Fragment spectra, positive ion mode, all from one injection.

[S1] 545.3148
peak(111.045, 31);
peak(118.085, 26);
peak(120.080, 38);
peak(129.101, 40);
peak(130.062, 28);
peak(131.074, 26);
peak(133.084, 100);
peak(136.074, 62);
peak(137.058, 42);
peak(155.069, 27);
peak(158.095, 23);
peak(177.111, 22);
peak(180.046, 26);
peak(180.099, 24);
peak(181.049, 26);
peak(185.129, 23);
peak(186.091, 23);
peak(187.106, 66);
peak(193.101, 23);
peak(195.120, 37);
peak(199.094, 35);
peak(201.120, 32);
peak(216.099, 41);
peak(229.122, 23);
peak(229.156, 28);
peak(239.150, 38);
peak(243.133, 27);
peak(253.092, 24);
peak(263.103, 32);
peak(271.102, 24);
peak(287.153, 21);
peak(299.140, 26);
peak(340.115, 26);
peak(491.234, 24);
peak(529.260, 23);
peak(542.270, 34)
Low-mass fragments fit 120.080 C8H10N+, 118.085 C5H12NO2+. Possible markers: 120.080 (phenylalanine immonium). Eluted at 277 s.

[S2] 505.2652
peak(112.075, 5) <C6H10NO+>;
peak(114.054, 5) <C5H8NO2+>;
peak(120.079, 7);
peak(131.082, 4) <C5H11N2O2+>;
peak(136.074, 4);
peak(146.057, 4);
peak(159.091, 4);
peak(166.122, 7) <C10H16NO+>;
peak(180.101, 7) <C10H14NO2+>;
peak(182.081, 9) <C9H12NO3+>;
peak(183.112, 5) <C9H15N2O2+>;
peak(183.149, 6) <C10H19N2O+>;
peak(189.091, 13) <C12H13O2+>;
peak(197.131, 4) <C15H17+>;
peak(202.122, 32) <C13H16NO+>;
peak(203.125, 4);
peak(211.144, 8) <C11H19N2O2+>;
peak(225.123, 27) <C11H17N2O3+>;
peak(230.118, 4) <C14H16NO2+>;
peak(231.100, 36) <C14H15O3+>;
peak(232.105, 4);
peak(248.127, 100) <C14H18NO3+>;
peak(249.130, 12);
peak(265.154, 19) <C14H21N2O3+>;
peak(266.160, 7);
peak(275.139, 8) <C15H19N2O3+>;
peak(276.126, 6);
peak(281.151, 6);
peak(293.148, 16) <C15H21N2O4+>;
peak(294.150, 6);
peak(296.194, 4);
peak(347.196, 12) <C19H27N2O4+ (loss of C6H10N2O3)>;
peak(364.221, 5) <C19H30N3O4+ (loss of C6H7NO3)>;
peak(374.174, 4) <C24H24NO3+ (loss of CH13N3O4)>;
peak(392.217, 10) <C20H30N3O5+ (loss of C5H7NO2)>;
peak(505.266, 7) <precursor>
C25H37N4O7+; most likely C25H36N4O7 as [M+H]+. No structure assigned. Eluted at 279 s.
Possible structures for C25H36N4O7 [M+H]+ (probability): CC(=O)NC(C)C(=O)NC1C(=O)NC(C(C)C)C(=O)NC(C(=O)O)Cc2ccc(cc2)OC1C(C)C (in silico) (0.11); none of these (0.89)

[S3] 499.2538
peak(120.080, 100) <C8H10N+>;
peak(121.084, 16);
peak(124.039, 8) <C6H6NO2+>;
peak(129.101, 6) <C6H13N2O+>;
peak(130.067, 6);
peak(134.063, 6);
peak(136.075, 11) <C8H10NO+>;
peak(144.993, 5);
peak(150.092, 7) <C9H12NO+>;
peak(151.039, 7) <C8H7O3+>;
peak(159.112, 82) <C7H15N2O2+>;
peak(160.074, 7);
peak(165.072, 7);
peak(166.086, 24) <C9H12NO2+>;
peak(168.107, 7);
peak(173.128, 6) <C8H17N2O2+>;
peak(180.043, 8);
peak(181.102, 5);
peak(187.106, 17) <C8H15N2O3+>;
peak(201.123, 6) <C9H17N2O3+>;
peak(202.085, 6);
peak(203.073, 6);
peak(206.094, 8);
peak(219.151, 6);
peak(228.174, 6) <C16H22N+>;
peak(243.100, 6);
peak(281.119, 6);
peak(298.148, 5);
peak(313.154, 27) <C18H21N2O3+ (loss of C8H14N2O3)>;
peak(314.154, 10);
peak(329.072, 6);
peak(366.097, 6);
peak(366.150, 7) <C25H20NO2+ (loss of CH15N3O4)>;
peak(376.108, 6);
peak(377.136, 7) <C23H21O5+ (loss of C3H14N4O)>;
peak(382.137, 6) <C20H20N3O5+ (loss of C6H15NO)>
Tentative composition C26H35N4O6+. Eluted at 280 s.
Possible structures for C26H34N4O6 [M+H]+ (probability): CC(C)C(NC(=O)C(N)CO)C(=O)NC(Cc1ccccc1)C(=O)NC(Cc1ccccc1)C(=O)O (in silico) (0.12); none of these (0.88)

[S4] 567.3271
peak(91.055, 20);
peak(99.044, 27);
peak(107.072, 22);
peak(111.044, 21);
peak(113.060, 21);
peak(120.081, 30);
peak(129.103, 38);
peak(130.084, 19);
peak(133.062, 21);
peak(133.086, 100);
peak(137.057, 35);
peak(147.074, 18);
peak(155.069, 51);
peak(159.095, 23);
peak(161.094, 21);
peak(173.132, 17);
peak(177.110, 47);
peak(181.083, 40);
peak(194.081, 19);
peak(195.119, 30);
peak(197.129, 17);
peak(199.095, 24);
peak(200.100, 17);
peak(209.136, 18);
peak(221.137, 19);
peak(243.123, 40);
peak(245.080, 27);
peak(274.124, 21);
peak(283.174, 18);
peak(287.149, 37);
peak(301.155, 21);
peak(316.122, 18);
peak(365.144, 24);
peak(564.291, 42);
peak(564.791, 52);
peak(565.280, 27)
Low-mass fragments fit 173.132 C13H17+, 120.081 C8H10N+, 113.060 C6H9O2+. Possible markers: 120.081 (phenylalanine immonium). Eluted at 281 s.

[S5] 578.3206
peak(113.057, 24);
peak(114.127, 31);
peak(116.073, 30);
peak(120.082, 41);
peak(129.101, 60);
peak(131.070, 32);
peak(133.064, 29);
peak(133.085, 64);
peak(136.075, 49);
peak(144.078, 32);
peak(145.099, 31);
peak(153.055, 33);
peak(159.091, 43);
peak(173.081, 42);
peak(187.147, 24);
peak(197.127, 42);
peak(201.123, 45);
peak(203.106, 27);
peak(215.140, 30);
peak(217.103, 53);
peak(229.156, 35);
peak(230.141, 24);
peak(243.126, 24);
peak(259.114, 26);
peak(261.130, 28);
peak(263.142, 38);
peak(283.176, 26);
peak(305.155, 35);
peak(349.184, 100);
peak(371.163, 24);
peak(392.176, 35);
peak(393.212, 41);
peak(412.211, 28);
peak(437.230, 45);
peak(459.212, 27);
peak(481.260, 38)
Low-mass fragments fit 159.091 C10H11N2+, 153.055 C8H9O3+, 114.127 C7H16N+. Possible markers: 159.091 (tryptophan immonium). Eluted at 281 s.

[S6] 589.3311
peak(120.080, 31) <C8H10N+>;
peak(123.043, 14) <C7H7O2+>;
peak(129.103, 18) <C6H13N2O+>;
peak(133.086, 43);
peak(136.073, 20);
peak(163.041, 18);
peak(166.088, 14);
peak(169.063, 16) <C10H7N3+•>;
peak(177.109, 29);
peak(180.102, 18) <C10H14NO2+>;
peak(182.082, 18) <C12H10N2+•>;
peak(197.127, 14) <C10H17N2O2+>;
peak(199.143, 14) <C10H19N2O2+>;
peak(201.121, 15);
peak(215.136, 23);
peak(217.115, 45);
peak(227.100, 15);
peak(233.165, 23) <C14H21N2O+>;
peak(256.166, 14) <C12H22N3O3+>;
peak(261.126, 29) <C19H17O+>;
peak(269.128, 17) <C16H17N2O2+>;
peak(277.090, 14);
peak(305.156, 15) <C10H21N6O5+>;
peak(329.143, 20) <C13H21N4O6+>;
peak(339.125, 14);
peak(342.124, 14);
peak(349.189, 26) <C22H25N2O2+>;
peak(393.205, 15) <C25H29O4+ (loss of C4H16N6O3)>;
peak(437.234, 27);
peak(441.203, 15);
peak(564.297, 21);
peak(565.288, 16);
peak(586.301, 71);
peak(586.805, 100);
peak(587.308, 34);
peak(587.818, 26)
Tentative composition C29H45N6O7+. This spectrum alone may not be enough to confirm it. Eluted at 282 s.

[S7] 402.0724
peak(106.065, 17);
peak(107.072, 6);
peak(134.046, 4);
peak(135.055, 100);
peak(136.075, 29) <C8H10NO+>;
peak(153.010, 8) <C3H3F2N2O3+>;
peak(181.006, 21);
peak(204.062, 43);
peak(205.070, 30);
peak(206.073, 4);
peak(220.057, 13);
peak(222.073, 72);
peak(223.077, 6);
peak(238.096, 5);
peak(255.099, 3);
peak(268.024, 12);
peak(338.111, 38) <C16H15F3N3O2+ (loss of O2S)>;
peak(339.112, 6);
peak(402.072, 42) <precursor>
Likely Cc1c(OCC(F)(F)F)ccnc1CS(=O)(=O)c1nc2ccc(O)cc2[nH]1 (C16H14F3N3O4S, [M+H]+). Likely class: Benzimidazoles. Eluted at 283 s.
Possible structures for C16H14F3N3O4S [M+H]+ (probability): Cc1c(OCC(F)(F)F)ccnc1CS(=O)(=O)c1nc2ccc(O)cc2[nH]1 (0.71); Cc1c(OCC(F)(F)F)cc[n+]([O-])c1CS(=O)(=O)c1nc2ccccc2[nH]1 (0.04); none of these (0.25)

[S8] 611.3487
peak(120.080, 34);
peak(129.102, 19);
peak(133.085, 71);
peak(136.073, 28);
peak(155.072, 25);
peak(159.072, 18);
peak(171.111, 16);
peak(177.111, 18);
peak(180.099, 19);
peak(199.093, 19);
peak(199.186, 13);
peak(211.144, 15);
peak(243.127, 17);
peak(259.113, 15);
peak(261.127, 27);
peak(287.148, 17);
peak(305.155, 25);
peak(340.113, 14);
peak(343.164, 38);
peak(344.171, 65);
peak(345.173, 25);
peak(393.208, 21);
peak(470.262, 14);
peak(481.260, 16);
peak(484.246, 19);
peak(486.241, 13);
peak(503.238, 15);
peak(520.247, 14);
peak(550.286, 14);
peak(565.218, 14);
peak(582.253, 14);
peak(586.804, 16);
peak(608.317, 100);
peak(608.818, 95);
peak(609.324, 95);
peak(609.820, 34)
Low-mass fragments fit 129.102 C6H13N2O+, 120.080 C8H10N+. Possible markers: 120.080 (phenylalanine immonium). Eluted at 284 s.

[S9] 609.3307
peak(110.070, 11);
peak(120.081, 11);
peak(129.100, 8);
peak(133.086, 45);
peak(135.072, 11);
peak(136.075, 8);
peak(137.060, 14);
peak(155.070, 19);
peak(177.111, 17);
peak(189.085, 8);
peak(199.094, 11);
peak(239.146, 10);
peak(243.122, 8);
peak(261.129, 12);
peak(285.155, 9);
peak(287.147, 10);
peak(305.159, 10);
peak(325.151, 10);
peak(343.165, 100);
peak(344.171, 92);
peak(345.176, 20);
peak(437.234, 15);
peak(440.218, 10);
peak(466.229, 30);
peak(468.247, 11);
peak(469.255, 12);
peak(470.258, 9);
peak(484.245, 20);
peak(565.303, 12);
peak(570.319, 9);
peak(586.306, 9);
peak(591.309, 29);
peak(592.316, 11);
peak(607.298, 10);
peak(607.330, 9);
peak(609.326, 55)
Low-mass fragments fit 155.070 C8H11O3+, 120.081 C8H10N+, 110.070 C5H8N3+. Eluted at 288 s.

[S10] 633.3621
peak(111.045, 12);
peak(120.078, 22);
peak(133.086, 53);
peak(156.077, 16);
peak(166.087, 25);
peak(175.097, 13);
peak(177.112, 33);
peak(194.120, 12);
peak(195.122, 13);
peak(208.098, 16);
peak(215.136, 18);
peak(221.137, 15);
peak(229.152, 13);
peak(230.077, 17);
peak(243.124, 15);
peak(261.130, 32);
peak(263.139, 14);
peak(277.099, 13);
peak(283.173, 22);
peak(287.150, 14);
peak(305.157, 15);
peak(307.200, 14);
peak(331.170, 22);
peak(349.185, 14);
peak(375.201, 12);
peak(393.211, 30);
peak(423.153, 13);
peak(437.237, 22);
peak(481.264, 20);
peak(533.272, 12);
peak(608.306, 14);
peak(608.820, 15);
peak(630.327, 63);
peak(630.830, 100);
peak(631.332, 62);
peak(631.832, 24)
Low-mass fragments fit 133.086 C6H13O3+. Possible markers: 133.086 (polyethylene glycol unit). Eluted at 288 s.

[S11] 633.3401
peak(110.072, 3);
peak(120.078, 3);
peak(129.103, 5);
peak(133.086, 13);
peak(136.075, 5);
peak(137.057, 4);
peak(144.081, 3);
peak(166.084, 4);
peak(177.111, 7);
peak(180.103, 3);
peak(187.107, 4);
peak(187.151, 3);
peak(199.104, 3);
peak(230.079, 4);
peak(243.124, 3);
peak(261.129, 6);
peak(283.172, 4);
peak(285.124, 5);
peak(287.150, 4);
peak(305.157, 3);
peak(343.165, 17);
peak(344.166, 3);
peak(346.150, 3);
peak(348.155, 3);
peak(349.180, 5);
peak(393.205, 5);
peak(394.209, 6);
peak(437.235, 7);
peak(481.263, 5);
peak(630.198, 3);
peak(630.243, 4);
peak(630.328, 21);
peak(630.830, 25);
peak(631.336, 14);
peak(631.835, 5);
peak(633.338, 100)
Low-mass fragments fit 144.081 C10H10N+, 133.086 C6H13O3+, 129.103 C6H13N2O+. Possible markers: 133.086 (polyethylene glycol unit). Eluted at 289 s.

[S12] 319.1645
peak(106.065, 9) <C7H8N+>;
peak(120.080, 14) <C8H10N+ (loss of C9H13NO4)>;
peak(123.048, 10);
peak(124.075, 15) <C7H10NO+ (loss of C10H13NO3)>;
peak(129.111, 6);
peak(132.079, 9);
peak(134.059, 26) <C8H8NO+ (loss of C9H15NO3)>;
peak(135.066, 23);
peak(136.075, 12) <C8H10NO+ (loss of C9H13NO3)>;
peak(138.051, 16);
peak(138.093, 16);
peak(148.075, 100) <C9H10NO+ (loss of C8H13NO3)>;
peak(149.078, 13);
peak(160.047, 8);
peak(166.086, 89) <C9H12NO2+ (loss of C8H11NO2)>;
peak(167.090, 22);
peak(176.070, 28) <C10H10NO2+ (loss of C7H13NO2)>;
peak(177.073, 10);
peak(179.092, 7);
peak(180.102, 7) <C10H14NO2+ (loss of C7H9NO2)>;
peak(189.022, 7);
peak(189.100, 7);
peak(194.080, 60) <C10H12NO3+ (loss of C7H11NO)>;
peak(195.087, 8);
peak(199.080, 8);
peak(202.083, 6);
peak(202.120, 7);
peak(213.101, 8) <C13H13N2O+ (loss of C4H10O3)>;
peak(215.091, 8);
peak(230.153, 8) <C15H20NO+ (loss of C2H3NO3)>;
peak(231.147, 7) <C14H19N2O+ (loss of C3H4O3)>;
peak(258.113, 13) <C15H16NO3+ (loss of C2H7NO)>;
peak(259.144, 11) <C15H19N2O2+ (loss of C2H4O2)>;
peak(285.079, 6);
peak(302.155, 6);
peak(305.118, 6)
C17H23N2O4+; most likely C17H22N2O4 as [M+H]+. No structure assigned. Eluted at 289 s.

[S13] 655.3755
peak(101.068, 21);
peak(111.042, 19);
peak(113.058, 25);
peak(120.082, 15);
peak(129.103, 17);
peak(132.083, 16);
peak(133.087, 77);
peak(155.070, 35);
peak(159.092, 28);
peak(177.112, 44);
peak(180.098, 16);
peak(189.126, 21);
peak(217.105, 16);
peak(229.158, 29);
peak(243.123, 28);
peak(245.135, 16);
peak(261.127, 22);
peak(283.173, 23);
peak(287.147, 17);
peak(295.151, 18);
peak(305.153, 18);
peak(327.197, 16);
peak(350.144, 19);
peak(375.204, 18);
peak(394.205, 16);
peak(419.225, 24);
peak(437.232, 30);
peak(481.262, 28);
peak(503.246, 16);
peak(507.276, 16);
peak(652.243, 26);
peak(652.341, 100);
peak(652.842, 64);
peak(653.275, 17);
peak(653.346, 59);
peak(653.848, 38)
Low-mass fragments fit 133.087 C6H13O3+, 129.103 C6H13N2O+. Possible markers: 133.087 (polyethylene glycol unit). Eluted at 291 s.

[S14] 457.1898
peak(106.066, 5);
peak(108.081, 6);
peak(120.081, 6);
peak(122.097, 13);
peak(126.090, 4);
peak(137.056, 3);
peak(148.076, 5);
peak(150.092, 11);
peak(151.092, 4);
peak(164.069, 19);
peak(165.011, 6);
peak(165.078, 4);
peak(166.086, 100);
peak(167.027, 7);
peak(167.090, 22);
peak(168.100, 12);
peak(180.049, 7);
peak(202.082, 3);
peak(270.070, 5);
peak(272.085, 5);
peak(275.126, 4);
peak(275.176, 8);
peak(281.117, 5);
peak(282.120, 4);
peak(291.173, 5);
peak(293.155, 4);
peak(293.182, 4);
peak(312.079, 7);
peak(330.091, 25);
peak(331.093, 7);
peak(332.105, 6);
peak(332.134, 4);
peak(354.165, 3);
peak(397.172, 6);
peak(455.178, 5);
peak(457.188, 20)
Low-mass fragments fit 150.092 C9H12NO+, 122.097 C8H12N+, 120.081 C8H10N+, 108.081 C7H10N+. Eluted at 294 s.

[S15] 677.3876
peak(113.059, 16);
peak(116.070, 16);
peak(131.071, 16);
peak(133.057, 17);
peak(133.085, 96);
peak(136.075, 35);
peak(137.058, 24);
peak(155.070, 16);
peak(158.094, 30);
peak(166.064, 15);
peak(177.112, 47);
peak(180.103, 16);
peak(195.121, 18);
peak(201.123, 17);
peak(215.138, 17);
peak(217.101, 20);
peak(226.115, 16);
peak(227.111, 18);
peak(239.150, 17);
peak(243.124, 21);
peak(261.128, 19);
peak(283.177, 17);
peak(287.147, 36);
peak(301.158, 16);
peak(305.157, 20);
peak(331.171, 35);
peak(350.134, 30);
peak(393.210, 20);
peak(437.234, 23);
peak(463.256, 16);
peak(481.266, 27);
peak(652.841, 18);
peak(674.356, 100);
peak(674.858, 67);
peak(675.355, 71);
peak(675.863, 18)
Low-mass fragments fit 131.071 C6H11O3+, 116.070 C5H10NO2+. Eluted at 294 s.

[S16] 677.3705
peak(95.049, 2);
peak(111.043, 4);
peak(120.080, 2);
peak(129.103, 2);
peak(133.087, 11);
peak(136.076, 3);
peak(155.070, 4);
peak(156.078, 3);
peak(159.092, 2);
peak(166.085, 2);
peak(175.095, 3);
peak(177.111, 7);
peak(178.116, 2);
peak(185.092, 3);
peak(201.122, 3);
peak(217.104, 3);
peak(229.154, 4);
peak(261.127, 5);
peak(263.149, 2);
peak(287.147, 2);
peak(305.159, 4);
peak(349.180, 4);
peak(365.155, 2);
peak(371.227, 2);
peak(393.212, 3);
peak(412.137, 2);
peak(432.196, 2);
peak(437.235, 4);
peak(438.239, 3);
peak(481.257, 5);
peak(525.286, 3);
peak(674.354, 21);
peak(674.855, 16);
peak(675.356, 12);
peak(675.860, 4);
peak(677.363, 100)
Low-mass fragments fit 136.076 C8H10NO+, 133.087 C6H13O3+, 129.103 C6H13N2O+, 120.080 C8H10N+. Possible markers: 133.087 (polyethylene glycol unit). Eluted at 295 s.

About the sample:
Listed for the study as a whole: Homo sapiens, Rattus norvegicus
MS platform: maXis
Preparation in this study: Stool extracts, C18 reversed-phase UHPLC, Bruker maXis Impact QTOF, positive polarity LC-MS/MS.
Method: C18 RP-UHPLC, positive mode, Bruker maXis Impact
Material: stool
Study: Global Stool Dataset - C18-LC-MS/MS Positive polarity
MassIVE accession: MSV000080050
